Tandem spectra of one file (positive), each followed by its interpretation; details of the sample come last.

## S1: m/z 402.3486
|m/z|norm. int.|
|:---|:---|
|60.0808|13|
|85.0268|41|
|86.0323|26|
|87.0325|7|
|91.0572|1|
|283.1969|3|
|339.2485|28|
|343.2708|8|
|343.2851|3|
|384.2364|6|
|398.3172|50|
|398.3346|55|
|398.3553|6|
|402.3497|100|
Tentative composition C23H46NO4+. The selected precursor is its M+2 isotope peak. Observed at 2.6 min.

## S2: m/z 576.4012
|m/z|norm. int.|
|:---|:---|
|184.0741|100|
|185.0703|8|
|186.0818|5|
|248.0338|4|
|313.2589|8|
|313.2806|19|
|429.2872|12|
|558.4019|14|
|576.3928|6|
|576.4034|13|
Tentatively the lipid LPC 22:2 (C30H58NO7P, [M+H]+). (p = 0.61). Observed at 2.6 min.

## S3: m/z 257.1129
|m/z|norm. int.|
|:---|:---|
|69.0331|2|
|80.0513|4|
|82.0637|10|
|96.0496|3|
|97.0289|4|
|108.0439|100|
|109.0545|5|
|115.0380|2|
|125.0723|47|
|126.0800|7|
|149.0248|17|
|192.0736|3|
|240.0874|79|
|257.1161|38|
[M+H]+ of C11H16N2O5; best candidate, uncertain: 1-(beta-Ribofuranosyl)-1,4-dihydronicotinamide, NC(=O)C1=CN(C2OC(CO)C(O)C2O)C=CC1. (p = 0.58). Observed at 2.6 min.
Fragment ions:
240.0874: C11H14NO5+ (loss of NH3)
125.0723: C6H9N2O+
108.0439: C6H6NO+
97.0289: C5H5O2+
82.0637: C5H8N+
Possible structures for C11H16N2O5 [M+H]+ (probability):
58% 1-(beta-Ribofuranosyl)-1,4-dihydronicotinamide, NC(=O)C1=CN(C2OC(CO)C(O)C2O)C=CC1
3% NC(=O)C1=CN(C2(O)COC(CO)C2O)C=CC1
39% other

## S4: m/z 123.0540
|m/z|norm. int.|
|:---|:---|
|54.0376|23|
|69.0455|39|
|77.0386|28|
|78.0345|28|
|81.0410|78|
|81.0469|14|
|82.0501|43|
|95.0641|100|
C6H7N2O+; most likely C6H6N2O as [M+H]+. No structure assigned. Observed at 2.7 min.

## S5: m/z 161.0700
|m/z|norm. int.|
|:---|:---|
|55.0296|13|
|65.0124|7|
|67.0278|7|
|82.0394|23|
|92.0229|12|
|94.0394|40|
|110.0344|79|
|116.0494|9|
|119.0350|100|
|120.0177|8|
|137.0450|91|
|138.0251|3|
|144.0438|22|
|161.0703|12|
Neutral losses: NH3 to 144.0438. Fragments with one fitting formula: 67.0278 C3H3N2+, 55.0296 C2H3N2+. No formula scored well. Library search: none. Observed at 2.7 min.

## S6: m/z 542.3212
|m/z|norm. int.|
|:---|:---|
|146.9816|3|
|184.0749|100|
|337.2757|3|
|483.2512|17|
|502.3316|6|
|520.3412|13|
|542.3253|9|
Tentative composition C26H50NNaO7P+. Likely class: Glycerophospholipids. (p = 0.87). Observed at 2.8 min.
Fragment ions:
542.3253: precursor
502.3316: C26H49NO6P+ (loss of HNaO)
483.2512: C23H41NaO7P+ (loss of C3H9N)
184.0749: C12H10NO+

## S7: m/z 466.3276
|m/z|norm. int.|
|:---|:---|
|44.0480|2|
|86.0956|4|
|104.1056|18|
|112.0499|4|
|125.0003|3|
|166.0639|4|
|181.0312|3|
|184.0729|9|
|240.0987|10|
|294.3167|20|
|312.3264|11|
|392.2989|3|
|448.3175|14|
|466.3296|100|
Tentatively the lipid LPC O-15:1 (C23H48NO6P, [M+H]+). (p = 0.61). Observed at 2.8 min.
Fragment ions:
466.3296: precursor
448.3175: C23H47NO5P+ (loss of H2O)
312.3264: C20H42NO+
294.3167: C20H40N+
125.0003: C2H6O4P+
104.1056: C5H14NO+
86.0956: C5H12N+
44.0480: C2H6N+

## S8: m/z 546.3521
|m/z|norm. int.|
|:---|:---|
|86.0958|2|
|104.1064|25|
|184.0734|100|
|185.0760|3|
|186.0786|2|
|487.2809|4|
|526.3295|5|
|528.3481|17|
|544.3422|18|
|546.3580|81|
Likely the lipid LPC 20:3 (C28H52NO7P, [M+H]+). (p = 0.71). Observed at 2.8 min.
Fragment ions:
546.3580: precursor
528.3481: C28H51NO6P+ (loss of H2O)
104.1064: C5H14NO+

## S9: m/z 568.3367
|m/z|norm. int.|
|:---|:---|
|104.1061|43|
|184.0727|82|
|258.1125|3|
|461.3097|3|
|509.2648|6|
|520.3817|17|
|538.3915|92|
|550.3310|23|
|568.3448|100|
Neutral losses: H2O to 550.3310. Fragments with one fitting formula: 104.1061 C5H14NO+. No formula scored well. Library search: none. Observed at 2.8 min.

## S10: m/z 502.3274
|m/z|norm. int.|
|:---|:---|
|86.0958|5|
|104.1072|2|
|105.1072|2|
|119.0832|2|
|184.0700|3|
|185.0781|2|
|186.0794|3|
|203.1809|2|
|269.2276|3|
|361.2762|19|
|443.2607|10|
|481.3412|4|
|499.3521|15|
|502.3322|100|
Fragments with one fitting formula: 104.1072 C5H14NO+, 86.0958 C5H12N+. No formula scored well. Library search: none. Observed at 2.9 min.

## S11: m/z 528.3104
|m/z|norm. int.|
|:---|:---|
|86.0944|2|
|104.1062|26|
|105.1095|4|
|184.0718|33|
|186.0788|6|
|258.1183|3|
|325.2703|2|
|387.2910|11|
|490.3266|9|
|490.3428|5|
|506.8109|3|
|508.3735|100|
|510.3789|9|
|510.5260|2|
Tentative composition C27H47NO7P+. A better scan would help confirm this. Observed at 2.9 min.

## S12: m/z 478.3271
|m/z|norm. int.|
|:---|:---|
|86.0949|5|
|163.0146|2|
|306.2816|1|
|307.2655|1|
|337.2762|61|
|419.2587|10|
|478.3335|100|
Fragments with one fitting formula: 86.0949 C5H12N+. Formula candidates: C24H49NO6P+, score 0.50. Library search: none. Observed at 3.0 min.

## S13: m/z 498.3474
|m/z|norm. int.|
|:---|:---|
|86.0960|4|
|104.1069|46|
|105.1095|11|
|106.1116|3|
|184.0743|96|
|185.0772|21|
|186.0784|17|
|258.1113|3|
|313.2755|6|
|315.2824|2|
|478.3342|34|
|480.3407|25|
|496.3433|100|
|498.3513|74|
Tentative composition C24H51NO7P+. The selected precursor is its M+2 isotope peak. (p = 0.72). Observed at 3.0 min.

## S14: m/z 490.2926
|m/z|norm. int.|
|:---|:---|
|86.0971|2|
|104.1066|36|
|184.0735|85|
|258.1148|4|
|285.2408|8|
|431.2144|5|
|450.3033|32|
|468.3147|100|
Ion formula C22H46NNaO7P+; adduct and structure open. Another ion of the same compound would help confirm this. Much of the strong signal is not assigned to this ion. Observed at 3.0 min.

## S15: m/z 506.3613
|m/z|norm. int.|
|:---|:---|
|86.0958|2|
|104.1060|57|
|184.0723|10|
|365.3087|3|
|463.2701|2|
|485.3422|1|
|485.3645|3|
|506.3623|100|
Likely the lipid LPC O-18:2 (C26H52NO6P, [M+H]+). (p = 0.76). Observed at 3.0 min.
Fragment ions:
506.3623: precursor
184.0723: C5H15NO4P+
104.1060: C5H14NO+
86.0958: C5H12N+

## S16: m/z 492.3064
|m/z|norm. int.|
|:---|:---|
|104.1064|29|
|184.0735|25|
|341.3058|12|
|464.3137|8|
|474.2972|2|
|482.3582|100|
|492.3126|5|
Tentative composition C24H47NO7P+. Much of the strong signal is not assigned to this ion. Observed at 3.0 min.

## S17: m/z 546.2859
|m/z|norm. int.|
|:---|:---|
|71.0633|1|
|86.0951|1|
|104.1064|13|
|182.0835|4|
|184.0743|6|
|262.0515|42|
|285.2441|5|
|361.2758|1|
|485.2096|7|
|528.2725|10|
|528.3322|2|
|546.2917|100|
Neutral losses: H2O to 528.2725. Fragments with one fitting formula: 104.1064 C5H14NO+. Formula candidates: C26H45NO9P+, score 0.20. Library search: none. Observed at 3.0 min.

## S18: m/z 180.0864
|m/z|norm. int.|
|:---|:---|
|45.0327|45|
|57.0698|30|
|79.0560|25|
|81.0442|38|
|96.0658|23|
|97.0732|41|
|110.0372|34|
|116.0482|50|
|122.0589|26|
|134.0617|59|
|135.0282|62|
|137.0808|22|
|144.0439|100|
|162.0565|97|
Neutral losses: HNCO to 137.0808, C2H7N to 135.0282. Fragments with one fitting formula: 45.0327 C2H5O+. No formula scored well. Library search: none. Observed at 3.0 min.

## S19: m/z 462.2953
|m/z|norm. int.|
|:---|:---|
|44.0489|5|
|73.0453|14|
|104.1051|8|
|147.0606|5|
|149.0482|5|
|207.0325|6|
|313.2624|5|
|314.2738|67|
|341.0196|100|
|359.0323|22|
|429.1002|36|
Ion formula C23H45NO6P+; adduct and structure open. Another ion of the same compound would help confirm this. Much of the strong signal is not assigned to this ion. Observed at 3.0 min.

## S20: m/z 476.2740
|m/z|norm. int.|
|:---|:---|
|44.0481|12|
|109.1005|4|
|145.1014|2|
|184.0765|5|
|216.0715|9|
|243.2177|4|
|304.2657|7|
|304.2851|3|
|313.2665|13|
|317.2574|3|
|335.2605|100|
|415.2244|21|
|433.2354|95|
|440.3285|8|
Tentatively the lipid LPE 16:0 (C21H44NO7P, [M+Na]+). Another ion of the same compound would help confirm this. (p = 0.61). Observed at 3.0 min.
Fragment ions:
433.2354: C19H39NaO7P+ (loss of C2H5N)
415.2244: C19H37NaO6P+ (loss of C2H7NO)
304.2657: C20H34NO+
184.0765: C12H10NO+
44.0481: C2H6N+

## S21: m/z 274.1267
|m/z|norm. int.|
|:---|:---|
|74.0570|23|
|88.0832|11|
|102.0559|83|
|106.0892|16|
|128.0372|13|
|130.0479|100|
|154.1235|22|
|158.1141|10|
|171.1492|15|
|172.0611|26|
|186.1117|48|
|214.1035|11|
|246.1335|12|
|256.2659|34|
Tentative composition C12H20NO6+. (p = 0.73). Observed at 3.0 min.
Fragment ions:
246.1335: C11H20NO5+ (loss of CO)
186.1117: C9H16NO3+ (loss of C3H4O3)
172.0611: C7H10NO4+
154.1235: C9H16NO+
130.0479: C5H8NO3+
102.0559: C4H8NO2+
Possible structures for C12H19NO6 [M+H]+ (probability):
12% CC(=O)N(C(=O)CC(C)C)C(CCC(=O)O)C(=O)O (in silico)
88% other

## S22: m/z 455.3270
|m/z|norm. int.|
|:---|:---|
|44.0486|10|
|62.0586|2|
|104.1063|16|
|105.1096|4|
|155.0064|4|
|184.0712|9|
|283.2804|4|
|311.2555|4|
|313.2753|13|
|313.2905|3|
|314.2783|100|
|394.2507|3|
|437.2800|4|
Fragments with one fitting formula: 104.1063 C5H14NO+, 44.0486 C2H6N+. No formula scored well. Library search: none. Observed at 3.0 min.

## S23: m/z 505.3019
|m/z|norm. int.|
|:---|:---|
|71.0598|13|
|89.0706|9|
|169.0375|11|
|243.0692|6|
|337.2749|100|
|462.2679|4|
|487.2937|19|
Neutral losses: H2O to 487.2937. Fragments with one fitting formula: 89.0706 C3H9N2O+, 71.0598 C3H7N2+. No formula scored well. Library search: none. Observed at 3.0 min.

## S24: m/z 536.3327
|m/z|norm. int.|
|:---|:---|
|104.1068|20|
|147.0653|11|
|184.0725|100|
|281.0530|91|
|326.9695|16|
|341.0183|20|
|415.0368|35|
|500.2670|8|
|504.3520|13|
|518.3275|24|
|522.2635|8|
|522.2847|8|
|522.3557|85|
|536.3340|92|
Likely the lipid PC 18:1 (C26H50NO8P, [M+H]+). Observed at 3.1 min.

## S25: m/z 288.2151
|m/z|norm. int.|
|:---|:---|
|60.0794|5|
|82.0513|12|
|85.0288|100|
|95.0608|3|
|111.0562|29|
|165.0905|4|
Tentative composition C15H30NO4+. Likely class: Fatty Acyls. (p = 0.86). Observed at 3.1 min.
Fragment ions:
85.0288: C4H5O2+
60.0794: C3H10N+

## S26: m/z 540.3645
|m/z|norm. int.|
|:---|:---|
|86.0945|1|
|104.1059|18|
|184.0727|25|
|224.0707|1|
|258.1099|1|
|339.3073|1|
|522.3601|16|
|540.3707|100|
Fragments with one fitting formula: 104.1059 C5H14NO+. Formula candidates: C33H50NO5+, score 0.39; C30H54NO5S+, score 0.13. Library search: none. Observed at 3.2 min.

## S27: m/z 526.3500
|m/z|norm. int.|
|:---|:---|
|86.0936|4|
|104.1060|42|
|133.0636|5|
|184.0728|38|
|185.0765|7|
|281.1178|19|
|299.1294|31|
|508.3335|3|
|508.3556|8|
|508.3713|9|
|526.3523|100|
Tentative composition C25H53NO8P+. (p = 0.70). Observed at 3.2 min.
Fragment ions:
526.3523: precursor
508.3335: C25H51NO7P+ (loss of H2O)
133.0636: C9H9O+
104.1060: C5H14NO+
Possible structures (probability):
22% CCCCCCCCCCCCCCCCC(=O)OCC(COP(=O)(O)OCC[N+](C)(C)C)OO as [M]+
5% CCCCCCCCC(=O)OCC(COP(=O)(O)OCC[N+](C)(C)C)OC(O)CCCCCCC as [M]+
5% CCCCCCCCCCCCCCCCC(=O)C(OP(=O)([O-])OCC[N+](C)(C)C)C(CO)OO as [M+H]+
4% CCCCCCCCCCCCOCC(COP(=O)(O)OCC[N+](C)(C)C)OCCCCC(=O)O as [M]+
64% other

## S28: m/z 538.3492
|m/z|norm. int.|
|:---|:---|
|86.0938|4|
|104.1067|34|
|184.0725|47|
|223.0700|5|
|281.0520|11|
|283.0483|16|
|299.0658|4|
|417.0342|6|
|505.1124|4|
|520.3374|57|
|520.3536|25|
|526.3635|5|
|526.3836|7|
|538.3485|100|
Tentatively the lipid LPC 18:1;O (C26H52NO8P, [M+H]+). (p = 0.68). Observed at 3.2 min.
Fragment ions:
538.3485: precursor
520.3374: C26H51NO7P+ (loss of H2O)
223.0700: C8H16O5P+
184.0725: C5H15NO4P+
104.1067: C5H14NO+

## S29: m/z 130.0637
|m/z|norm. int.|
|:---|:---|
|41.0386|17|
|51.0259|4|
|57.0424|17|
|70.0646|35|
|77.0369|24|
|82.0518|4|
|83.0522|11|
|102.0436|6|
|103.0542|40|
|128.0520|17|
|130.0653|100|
Ion formula C9H8N+; adduct and structure open. Possibly formed in the source. Observed at 3.2 min.

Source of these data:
Study design: Metabolites in vinegar were profiled by UPLC-QTOF-MS.
Preparation in this study: UPLC-QTOF-MS of vinegar, positive mode.
Sample: run type: pooled QC; method: positive mode UPLC-QTOF
Dataset: Analysis of metabolites in vinegar using UPLC-Qtof-MS
Accession: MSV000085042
